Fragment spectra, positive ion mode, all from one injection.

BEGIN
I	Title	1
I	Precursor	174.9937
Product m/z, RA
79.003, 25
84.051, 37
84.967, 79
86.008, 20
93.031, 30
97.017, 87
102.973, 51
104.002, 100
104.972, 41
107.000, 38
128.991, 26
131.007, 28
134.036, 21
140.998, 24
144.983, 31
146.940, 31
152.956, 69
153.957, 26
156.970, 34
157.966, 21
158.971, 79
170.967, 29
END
Losses from the precursor: CH2O to 144.983. No formula scored well. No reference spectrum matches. RT 47 s.

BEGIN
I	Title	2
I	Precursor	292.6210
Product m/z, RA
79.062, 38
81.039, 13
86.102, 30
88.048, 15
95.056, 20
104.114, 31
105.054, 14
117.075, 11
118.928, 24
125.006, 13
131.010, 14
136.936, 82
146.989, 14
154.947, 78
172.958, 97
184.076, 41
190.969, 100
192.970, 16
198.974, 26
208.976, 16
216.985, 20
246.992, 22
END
No formula scored well. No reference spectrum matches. RT 219 s.

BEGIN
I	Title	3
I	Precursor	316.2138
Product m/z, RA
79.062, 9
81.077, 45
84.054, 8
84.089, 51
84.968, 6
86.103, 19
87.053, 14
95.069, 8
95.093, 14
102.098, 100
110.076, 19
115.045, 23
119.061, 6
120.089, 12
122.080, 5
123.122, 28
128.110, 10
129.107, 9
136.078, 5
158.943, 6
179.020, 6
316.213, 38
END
No formula scored well. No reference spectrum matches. RT 144 s.

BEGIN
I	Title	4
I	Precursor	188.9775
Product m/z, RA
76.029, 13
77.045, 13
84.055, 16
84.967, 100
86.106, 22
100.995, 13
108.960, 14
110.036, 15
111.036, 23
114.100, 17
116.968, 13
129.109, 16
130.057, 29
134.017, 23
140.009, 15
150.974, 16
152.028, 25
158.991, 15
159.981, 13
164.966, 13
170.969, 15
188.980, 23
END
Losses from the precursor: H2O to 170.969. No formula scored well. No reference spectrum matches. RT 33 s.

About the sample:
Instrument: impact
Study design: Mouse ears were infected intradermally with Leishmania major or left uninfected, and tissue from the lesion center and the surrounding edge was collected 8 weeks later. The study asks how infection changes host tissue metabolite profiles, mainly glycerophosphocholines.
Method: aqueous extract, LC-MS positive
Run type: pooled QC
Project: Leishmania major ear infection Apr 2017
